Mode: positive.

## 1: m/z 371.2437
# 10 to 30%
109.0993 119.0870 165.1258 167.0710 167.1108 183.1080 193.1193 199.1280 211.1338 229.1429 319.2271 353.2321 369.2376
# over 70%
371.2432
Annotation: Best ion formula, uncertain: C20H35O6+. A better scan would help confirm this. Retention 4.6 min.

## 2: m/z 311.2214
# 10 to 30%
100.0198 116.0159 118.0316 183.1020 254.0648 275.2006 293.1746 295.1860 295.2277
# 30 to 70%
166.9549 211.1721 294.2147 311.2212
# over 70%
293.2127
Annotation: Ion C18H31O4+, likely [M+H]+ of C18H30O4; structure open. Retention 4.6 min.

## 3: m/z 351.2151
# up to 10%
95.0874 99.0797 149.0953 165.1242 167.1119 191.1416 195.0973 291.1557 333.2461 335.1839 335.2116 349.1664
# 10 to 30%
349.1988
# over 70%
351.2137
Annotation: Best ion formula, uncertain: C20H31O5+. A better scan would help confirm this. Retention 4.7 min.

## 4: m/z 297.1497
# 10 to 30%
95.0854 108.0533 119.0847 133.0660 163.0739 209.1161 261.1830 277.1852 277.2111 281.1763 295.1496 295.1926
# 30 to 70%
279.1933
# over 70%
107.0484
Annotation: Best ion formula, uncertain: C19H21O3+. A better scan would help confirm this. Retention 4.7 min.

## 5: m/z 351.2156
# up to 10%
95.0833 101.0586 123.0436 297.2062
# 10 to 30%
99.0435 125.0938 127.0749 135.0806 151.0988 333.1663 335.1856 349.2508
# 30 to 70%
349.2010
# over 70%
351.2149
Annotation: Best ion formula, uncertain: C20H31O5+. Retention 4.8 min.

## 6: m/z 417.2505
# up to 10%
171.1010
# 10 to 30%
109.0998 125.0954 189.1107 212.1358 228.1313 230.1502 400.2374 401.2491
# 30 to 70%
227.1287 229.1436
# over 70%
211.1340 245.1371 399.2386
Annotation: Best ion formula, uncertain: C21H37O8+. Another ion of the same compound would help confirm this. (p = 0.58). Retention 4.8 min.
Fragment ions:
- 109.0998 = C8H13+
- 125.0954 = C8H13O+
- 171.1010 = C9H15O3+
- 189.1107 = C9H17O4+
- 211.1340 = C12H19O3+
- 227.1287 = C12H19O4+
- 229.1436 = C12H21O4+
- 245.1371 = C12H21O5+
- 399.2386 = C21H35O7+

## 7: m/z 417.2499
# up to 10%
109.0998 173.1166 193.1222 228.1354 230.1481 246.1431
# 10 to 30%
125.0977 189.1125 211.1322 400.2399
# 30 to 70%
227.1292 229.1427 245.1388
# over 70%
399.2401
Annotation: Best ion formula, uncertain: C21H37O8+. Another ion of the same compound would help confirm this. (p = 0.63). Retention 4.8 min.
Fragment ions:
- 173.1166 = C9H17O3+
- 189.1125 = C9H17O4+
- 193.1222 = C12H17O2+
- 211.1322 = C12H19O3+
- 227.1292 = C12H19O4+
- 229.1427 = C12H21O4+
- 245.1388 = C12H21O5+
- 399.2401 = C21H35O7+

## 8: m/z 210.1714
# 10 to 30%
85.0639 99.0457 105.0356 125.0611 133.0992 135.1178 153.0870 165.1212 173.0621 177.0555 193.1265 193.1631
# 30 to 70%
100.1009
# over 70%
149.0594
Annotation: Not annotated. Retention 4.8 min.

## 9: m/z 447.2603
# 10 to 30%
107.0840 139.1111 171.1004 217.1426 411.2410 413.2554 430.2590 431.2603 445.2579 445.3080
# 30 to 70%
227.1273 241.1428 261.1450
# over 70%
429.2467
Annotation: Best ion formula, uncertain: C23H35N4O5+. (p = 0.59). Retention 4.8 min.
Candidates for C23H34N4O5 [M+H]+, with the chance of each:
- CC(C)(C)c1ccnc(NC2COC3C(NC(=O)CC4(CC(=O)O)CCCC4)COC23)n1 (20%)
- CNC(=N)[N+]1=CCC(CNCCO)C2(C1)C1CCC(C)C23CC(O)(C=O)C(C(=O)[O-])=C3C1 (4%)
- none of these (76%)
Fragment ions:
- 139.1111 = C9H15O+
- 171.1004 = C9H15O3+
- 217.1426 = C11H21O4+
- 261.1450 = C11H21N2O5+
- 411.2410 = C23H31N4O3+
- 429.2467 = C23H33N4O4+
- 430.2590 = C23H34N4O4+•

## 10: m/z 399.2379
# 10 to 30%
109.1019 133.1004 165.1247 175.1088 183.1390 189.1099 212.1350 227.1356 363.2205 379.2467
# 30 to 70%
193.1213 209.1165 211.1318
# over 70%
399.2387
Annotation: Best ion formula, uncertain: C21H35O7+. Retention 4.8 min.

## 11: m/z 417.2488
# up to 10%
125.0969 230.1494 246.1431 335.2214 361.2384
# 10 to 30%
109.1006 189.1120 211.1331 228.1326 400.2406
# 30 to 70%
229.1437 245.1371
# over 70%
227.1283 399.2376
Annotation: Best ion formula, uncertain: C21H37O8+. Another ion of the same compound would help confirm this. (p = 0.64). Retention 4.9 min.
Fragment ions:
- 109.1006 = C8H13+
- 125.0969 = C8H13O+
- 189.1120 = C9H17O4+
- 211.1331 = C12H19O3+
- 227.1283 = C12H19O4+
- 229.1437 = C12H21O4+
- 245.1371 = C12H21O5+
- 335.2214 = C20H31O4+
- 399.2376 = C21H35O7+

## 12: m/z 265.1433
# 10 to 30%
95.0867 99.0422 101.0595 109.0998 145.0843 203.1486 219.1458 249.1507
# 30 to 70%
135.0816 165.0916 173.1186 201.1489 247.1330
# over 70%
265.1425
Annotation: Composition C15H21O4+; not identified further. A better scan would help confirm this. Retention 4.9 min.

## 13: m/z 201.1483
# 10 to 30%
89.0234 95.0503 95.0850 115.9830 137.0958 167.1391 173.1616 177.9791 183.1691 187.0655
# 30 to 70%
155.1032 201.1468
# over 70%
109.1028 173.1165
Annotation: Ion C11H21O3+, likely [M+H]+ of C11H20O3; structure open. Retention 4.9 min.

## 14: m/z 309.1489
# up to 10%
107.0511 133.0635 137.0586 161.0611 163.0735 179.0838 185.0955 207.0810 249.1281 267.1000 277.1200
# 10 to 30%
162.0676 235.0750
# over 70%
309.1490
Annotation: Ion C20H21O3+, likely [M+H]+ of C20H20O3; structure open. (p = 0.88). Retention 5.0 min.
Fragment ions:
- 133.0635 = C9H9O+
- 137.0586 = C8H9O2+
- 162.0676 = C10H10O2+•
- 185.0955 = C13H13O+
- 207.0810 = C15H11O+
- 235.0750 = C16H11O2+
- 249.1281 = C18H17O+
- 267.1000 = C17H15O3+
- 277.1200 = C19H17O2+
- 309.1490 = C20H21O3+ precursor

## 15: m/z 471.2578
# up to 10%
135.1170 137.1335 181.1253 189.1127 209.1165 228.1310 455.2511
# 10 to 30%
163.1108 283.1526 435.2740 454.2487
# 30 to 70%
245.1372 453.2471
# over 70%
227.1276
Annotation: Best ion formula, uncertain: C24H39O9+. (p = 0.61). Retention 5.0 min.
Fragment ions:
- 135.1170 = C10H15+
- 137.1335 = C10H17+
- 163.1108 = C11H15O+
- 189.1127 = C9H17O4+
- 209.1165 = C12H17O3+
- 227.1276 = C12H19O4+
- 245.1372 = C12H21O5+
- 283.1526 = C15H23O5+
- 453.2471 = C24H37O8+

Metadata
Study organism: Homo sapiens
Acquired on: maXis
Study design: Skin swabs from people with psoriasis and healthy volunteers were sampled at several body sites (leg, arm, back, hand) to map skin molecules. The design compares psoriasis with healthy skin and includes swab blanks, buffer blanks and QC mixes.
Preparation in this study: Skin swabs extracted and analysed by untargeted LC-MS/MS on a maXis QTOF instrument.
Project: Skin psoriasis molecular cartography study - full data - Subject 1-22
